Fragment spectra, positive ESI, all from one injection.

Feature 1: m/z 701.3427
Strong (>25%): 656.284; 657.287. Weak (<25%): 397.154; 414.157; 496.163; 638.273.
Neutral losses: C2H7N to 656.284. Eluted at 138 s.

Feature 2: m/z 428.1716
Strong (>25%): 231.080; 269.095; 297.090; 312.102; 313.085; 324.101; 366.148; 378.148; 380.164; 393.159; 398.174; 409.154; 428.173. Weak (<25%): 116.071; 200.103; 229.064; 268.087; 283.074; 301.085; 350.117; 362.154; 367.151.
Low-mass fragments fit 116.071 C5H10NO2+. Eluted at 149 s.

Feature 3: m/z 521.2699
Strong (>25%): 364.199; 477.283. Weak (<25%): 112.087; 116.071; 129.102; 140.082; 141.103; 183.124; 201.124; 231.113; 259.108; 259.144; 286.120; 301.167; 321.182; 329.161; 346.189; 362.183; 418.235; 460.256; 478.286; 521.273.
Tentative composition C24H37N6O7+. Eluted at 153 s.

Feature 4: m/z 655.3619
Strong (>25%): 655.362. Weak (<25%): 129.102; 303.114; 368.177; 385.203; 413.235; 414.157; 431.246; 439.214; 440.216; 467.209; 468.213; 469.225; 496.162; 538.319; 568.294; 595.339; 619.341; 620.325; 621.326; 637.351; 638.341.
Neutral losses: H2O to 637.351, H2O + NH3 to 620.325. Tentative composition C28H52N6NaO10+. This ion alone may not settle the call. Eluted at 155 s.

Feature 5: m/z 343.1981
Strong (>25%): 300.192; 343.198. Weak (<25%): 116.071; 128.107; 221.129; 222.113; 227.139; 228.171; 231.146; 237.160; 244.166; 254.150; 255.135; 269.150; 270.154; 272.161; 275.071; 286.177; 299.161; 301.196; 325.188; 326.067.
Neutral losses: H2O to 325.188, HNCO to 300.192. Tentative composition C15H27N4O5+. A better scan would help confirm this. Eluted at 125 s.

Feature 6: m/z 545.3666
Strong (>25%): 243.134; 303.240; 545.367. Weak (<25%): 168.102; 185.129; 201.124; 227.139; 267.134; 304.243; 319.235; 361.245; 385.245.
Assigned ions: 303.240 C14H31N4O3+, 243.134 C11H19N2O4+. [M+H]+ of C25H48N6O7; a weak lead is CC(=O)N(O)CCCCCNC(=O)CCC(=O)NCCCCCNC(=O)CCC(=O)N(O)CCCCCN or something close to it. Eluted at 129 s.
Ranked candidates for C25H48N6O7 [M+H]+: CC(=O)N(O)CCCCCNC(=O)CCC(=O)N(O)CCCCCNC(=O)CCC(=O)NCCCCCN: 15%; CC(=O)NCCCCCNC(=O)CCC(=O)N(O)CCCCCNC(=O)CCC(=O)N(O)CCCCCN: 8%; CC(=O)N(O)CCCCCNC(=O)CCC(=O)NCCCCCNC(=O)CCC(=O)N(O)CCCCCN: 5%; not listed: 72%

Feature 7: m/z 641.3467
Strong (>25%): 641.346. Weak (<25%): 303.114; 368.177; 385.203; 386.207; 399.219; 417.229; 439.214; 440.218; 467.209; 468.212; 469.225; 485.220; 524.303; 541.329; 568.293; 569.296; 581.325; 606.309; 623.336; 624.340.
Neutral losses: H2O to 623.336, H2O + NH3 to 606.309. Likely Desferrioxamine G1, NCCCCCN(O)C(=O)CCC(O)=NCCCCCN(O)C(=O)CCC(O)=NCCCCCN(O)C(=O)CCC(=O)O or a close isomer (C27H50N6O10, [M+Na]+). Class: Fatty Acyls. This ion alone may not settle the call. Eluted at 138 s.

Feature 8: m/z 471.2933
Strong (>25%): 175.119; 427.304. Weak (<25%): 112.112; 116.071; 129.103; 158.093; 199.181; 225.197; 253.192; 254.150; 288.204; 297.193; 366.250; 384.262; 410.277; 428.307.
Neutral losses: CO2 to 427.304. Low-mass fragments fit 158.093 C6H12N3O2+, 112.112 C7H14N+. Ranked ion formulas (unconfirmed): C21H39N6O6+ (93% of fragment height). Eluted at 137 s.

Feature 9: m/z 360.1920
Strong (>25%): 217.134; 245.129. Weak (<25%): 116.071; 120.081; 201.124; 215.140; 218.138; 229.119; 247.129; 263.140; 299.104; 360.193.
Fragments: 263.140 C14H19N2O3+, 245.129 C14H17N2O2+, 217.134 C13H17N2O+, 201.124 C9H17N2O3+. [M+H]+ of C19H25N3O4; a weak lead is Pro-Phe-Pro, O=C(NC(Cc1ccccc1)C(=O)N1CCCC1C(=O)O)C1CCCN1 or something close to it. Class: Polypeptides. Eluted at 155 s.
Ranked candidates for C19H25N3O4 [M+H]+: Pro-Phe-Pro, O=C(NC(Cc1ccccc1)C(=O)N1CCCC1C(=O)O)C1CCCN1: 69%; Phe-Pro-Pro, NC(Cc1ccccc1)C(=O)N1CCCC1C(=O)N1CCCC1C(=O)O: 7%; not listed: 24%

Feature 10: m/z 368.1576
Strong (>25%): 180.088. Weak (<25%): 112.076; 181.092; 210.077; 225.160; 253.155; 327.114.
Tentative composition C15H22N5O6+. A better scan would help confirm this. Eluted at 145 s.

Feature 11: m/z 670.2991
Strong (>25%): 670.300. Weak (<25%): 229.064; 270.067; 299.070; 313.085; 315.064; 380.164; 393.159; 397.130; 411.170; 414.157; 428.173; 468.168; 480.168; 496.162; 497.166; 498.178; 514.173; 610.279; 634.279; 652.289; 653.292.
Neutral losses: H2O to 652.289, 2 H2O to 634.279, C2H4O2 to 610.279. Eluted at 148 s.

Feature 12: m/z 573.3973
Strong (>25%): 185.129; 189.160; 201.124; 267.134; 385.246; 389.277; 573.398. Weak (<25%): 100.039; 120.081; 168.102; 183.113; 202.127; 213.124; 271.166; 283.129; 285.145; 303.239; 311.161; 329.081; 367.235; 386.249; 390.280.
Low-mass fragments fit 100.039 C4H6NO2+. Eluted at 156 s.

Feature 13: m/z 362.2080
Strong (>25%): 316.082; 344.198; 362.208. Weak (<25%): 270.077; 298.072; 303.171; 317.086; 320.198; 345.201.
Neutral losses: H2O to 344.198. Peaks explained: 344.198 C19H26N3O3+, 320.198 C17H26N3O3+. C19H28N3O4+; most likely C19H27N3O4 as [M+H]+. No structure assigned. Eluted at 132 s.

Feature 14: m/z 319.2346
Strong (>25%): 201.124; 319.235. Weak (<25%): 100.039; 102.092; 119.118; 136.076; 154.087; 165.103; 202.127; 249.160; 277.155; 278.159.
Main product ions: 201.124 C9H17N2O3+, 165.103 C9H13N2O+, 154.087 C8H12NO2+, 136.076 C8H10NO+, 119.118 C5H15N2O+, 102.092 C5H12NO+. C14H31N4O4+; most likely C14H30N4O4 as [M+H]+. No structure assigned. Eluted at 134 s.
Ranked candidates for C14H30N4O4 [M+H]+: NCCCCCN(O)C(=O)CCC(=O)NCCCCCNO (in silico): 15%; NCCCCCN(O)C(=O)CCC(=O)N(O)CCCCCN (in silico): 6%; not listed: 79%

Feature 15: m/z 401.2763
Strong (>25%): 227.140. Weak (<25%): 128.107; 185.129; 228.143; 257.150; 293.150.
Tentative composition C19H37N4O5+. A better scan would help confirm this. Eluted at 153 s.

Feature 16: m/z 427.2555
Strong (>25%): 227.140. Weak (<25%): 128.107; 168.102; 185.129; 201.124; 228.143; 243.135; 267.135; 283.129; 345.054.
Assigned ions: 267.135 C13H19N2O4+, 243.135 C11H19N2O4+, 227.140 C11H19N2O3+, 185.129 C9H17N2O2+, 168.102 C9H14NO2+, 128.107 C7H14NO+. Tentative composition C20H35N4O6+. Eluted at 159 s.

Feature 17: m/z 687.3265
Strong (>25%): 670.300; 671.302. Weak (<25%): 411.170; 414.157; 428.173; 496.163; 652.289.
Neutral losses: NH3 to 670.300. Ranked ion formulas (unconfirmed): C39H47N2O9+ (79% of fragment height); C37H48N2NaO9+ (85% of fragment height). Eluted at 150 s.

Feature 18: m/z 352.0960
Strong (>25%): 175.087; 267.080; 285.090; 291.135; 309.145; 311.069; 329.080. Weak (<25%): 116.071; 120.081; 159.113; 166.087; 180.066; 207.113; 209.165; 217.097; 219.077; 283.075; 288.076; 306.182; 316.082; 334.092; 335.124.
Low-mass fragments fit 166.087 C9H12NO2+, 120.081 C8H10N+, 116.071 C5H10NO2+. Eluted at 140 s.

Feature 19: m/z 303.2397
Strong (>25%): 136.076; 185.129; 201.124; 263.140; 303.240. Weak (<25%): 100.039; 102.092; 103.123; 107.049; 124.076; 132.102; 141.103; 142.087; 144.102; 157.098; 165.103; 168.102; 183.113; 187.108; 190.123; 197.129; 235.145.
Peaks explained: 201.124 C9H17N2O3+, 185.129 C9H17N2O2+, 144.102 C7H14NO2+, 136.076 C8H10NO+, 132.102 C6H14NO2+, 103.123 C5H15N2+. C14H31N4O3+; most likely C14H30N4O3 as [M+H]+. No structure assigned. Eluted at 127 s.
Ranked candidates for C14H30N4O3 [M+H]+: NCCCCCNC(=O)CCC(=O)N(O)CCCCCN (in silico): 21%; not listed: 79%

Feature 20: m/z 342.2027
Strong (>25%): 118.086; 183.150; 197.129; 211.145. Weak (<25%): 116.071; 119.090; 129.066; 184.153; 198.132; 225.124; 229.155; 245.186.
Tentative composition C16H28N3O5+. A better scan would help confirm this. Eluted at 159 s.

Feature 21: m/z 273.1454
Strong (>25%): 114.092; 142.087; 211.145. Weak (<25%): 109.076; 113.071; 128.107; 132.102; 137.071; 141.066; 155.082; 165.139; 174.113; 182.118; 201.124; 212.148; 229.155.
Neutral losses: CO2 to 229.155. Assigned ions: 211.145 C11H19N2O2+, 142.087 C7H12NO2+, 114.092 C6H12NO+. C12H21N2O5+; most likely C12H20N2O5 as [M+H]+. No structure assigned. Class: Carboxylic acids and derivatives. Eluted at 135 s.

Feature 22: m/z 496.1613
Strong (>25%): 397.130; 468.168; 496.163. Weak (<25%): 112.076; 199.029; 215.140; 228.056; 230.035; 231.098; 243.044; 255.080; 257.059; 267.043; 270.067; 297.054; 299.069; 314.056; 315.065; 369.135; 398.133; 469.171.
Neutral losses: CO to 468.168. Eluted at 146 s.

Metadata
Organism or sample type: Mucilaginibacter sp. YR332
Acquired on: Q Exactive
Sample: method: C18 reverse phase, positive mode, Q Exactive; medium: R2A; extract: methanol-water (1:1); strain: Mucilaginibacter sp. YR332; material: culture supernatant
Data set: Populus trees 153 microbial isolates
